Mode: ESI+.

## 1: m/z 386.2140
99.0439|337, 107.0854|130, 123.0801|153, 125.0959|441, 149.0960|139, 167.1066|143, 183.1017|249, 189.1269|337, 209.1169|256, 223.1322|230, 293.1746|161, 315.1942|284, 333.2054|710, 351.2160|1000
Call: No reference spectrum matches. No confident formula. Fragments with one fitting formula: 167.1066 C10H15O2+, 149.0960 C10H13O+, 125.0959 C8H13O+, 123.0801 C8H11O+, 107.0854 C8H11+, 99.0439 C5H7O2+. Elutes at 4.1 min.

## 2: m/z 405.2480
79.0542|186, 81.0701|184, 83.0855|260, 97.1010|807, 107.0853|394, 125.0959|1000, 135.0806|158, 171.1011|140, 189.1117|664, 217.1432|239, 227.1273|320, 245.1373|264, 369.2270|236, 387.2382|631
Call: Best ion formula, uncertain: C20H37O8+. Elutes at 4.2 min.
Peak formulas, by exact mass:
  387.2382 C20H35O7+
  369.2270 C20H33O6+
  245.1373 C12H21O5+
  227.1273 C12H19O4+
  217.1432 C11H21O4+
  189.1117 C9H17O4+
  171.1011 C9H15O3+
  135.0806 C9H11O+
  125.0959 C8H13O+
  107.0853 C8H11+
  97.1010 C7H13+
  83.0855 C6H11+
  81.0701 C6H9+
  79.0542 C6H7+

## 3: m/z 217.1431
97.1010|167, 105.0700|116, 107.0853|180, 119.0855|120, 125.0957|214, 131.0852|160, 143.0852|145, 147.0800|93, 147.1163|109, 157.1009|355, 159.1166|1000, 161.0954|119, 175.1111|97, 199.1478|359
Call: Likely formula C11H20O4 ([M+H]+, ion C11H21O4+). Elutes at 4.3 min.

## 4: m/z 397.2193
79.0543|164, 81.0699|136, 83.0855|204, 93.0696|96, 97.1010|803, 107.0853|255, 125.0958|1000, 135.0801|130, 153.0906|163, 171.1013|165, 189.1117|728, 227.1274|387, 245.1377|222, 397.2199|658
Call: Best ion formula, uncertain: C19H34NaO7+. This ion alone may not settle the call. Estimated probability 0.73. Elutes at 4.4 min.
Peak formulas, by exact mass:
  397.2199 C19H34NaO7+ (precursor)
  245.1377 C12H21O5+
  227.1274 C12H19O4+
  189.1117 C9H17O4+
  171.1013 C9H15O3+
  153.0906 C9H13O2+
  135.0801 C9H11O+
  125.0958 C8H13O+
  107.0853 C8H11+
  97.1010 C7H13+
  93.0696 C7H9+
  83.0855 C6H11+
  81.0699 C6H9+
  79.0543 C6H7+

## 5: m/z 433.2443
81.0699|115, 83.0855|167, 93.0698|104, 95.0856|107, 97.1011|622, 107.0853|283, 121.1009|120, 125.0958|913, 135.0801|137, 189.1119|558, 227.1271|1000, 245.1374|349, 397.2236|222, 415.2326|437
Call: Probably not a sample metabolite as such: magnesium adduct ion, MgC18H39N3O5S+. Estimated probability 0.54. Elutes at 4.4 min.

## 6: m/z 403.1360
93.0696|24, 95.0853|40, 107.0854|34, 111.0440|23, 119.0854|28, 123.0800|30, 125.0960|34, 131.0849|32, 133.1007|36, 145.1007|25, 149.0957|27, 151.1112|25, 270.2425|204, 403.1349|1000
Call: Best ion formula, uncertain: C19H24NaO8+. Estimated probability 0.82. Elutes at 4.4 min.
Peak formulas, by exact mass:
  403.1349 C19H24NaO8+ (precursor)
  151.1112 C10H15O+
  149.0957 C10H13O+
  145.1007 C11H13+
  133.1007 C10H13+
  131.0849 C10H11+
  125.0960 C8H13O+
  123.0800 C8H11O+
  119.0854 C9H11+
  111.0440 C6H7O2+
  107.0854 C8H11+
  95.0853 C7H11+
  93.0696 C7H9+

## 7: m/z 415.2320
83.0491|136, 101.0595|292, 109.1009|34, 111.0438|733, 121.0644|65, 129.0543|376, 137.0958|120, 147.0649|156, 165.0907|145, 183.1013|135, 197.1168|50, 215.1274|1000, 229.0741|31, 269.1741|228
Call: Likely formula C21H34O8 ([M+H]+, ion C21H35O8+). Estimated probability 0.84. Elutes at 4.5 min.
Peak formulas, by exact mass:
  269.1741 C15H25O4+
  215.1274 C11H19O4+
  197.1168 C11H17O3+
  183.1013 C10H15O3+
  165.0907 C10H13O2+
  147.0649 C6H11O4+
  137.0958 C9H13O+
  129.0543 C6H9O3+
  121.0644 C8H9O+
  111.0438 C6H7O2+
  101.0595 C5H9O2+
  83.0491 C5H7O+

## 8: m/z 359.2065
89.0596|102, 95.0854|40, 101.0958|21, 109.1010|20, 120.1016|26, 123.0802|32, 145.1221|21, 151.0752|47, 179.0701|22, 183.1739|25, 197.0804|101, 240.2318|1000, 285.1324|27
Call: Composition C18H31O7+; not identified further. A better scan would help confirm this. Some main peaks are unassigned, so the spectrum may be mixed. Elutes at 4.5 min.

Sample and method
Source given for the study: Homo sapiens
MS platform: Q Exactive
This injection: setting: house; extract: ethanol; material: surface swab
Project: Homechem LCMS data
Tags: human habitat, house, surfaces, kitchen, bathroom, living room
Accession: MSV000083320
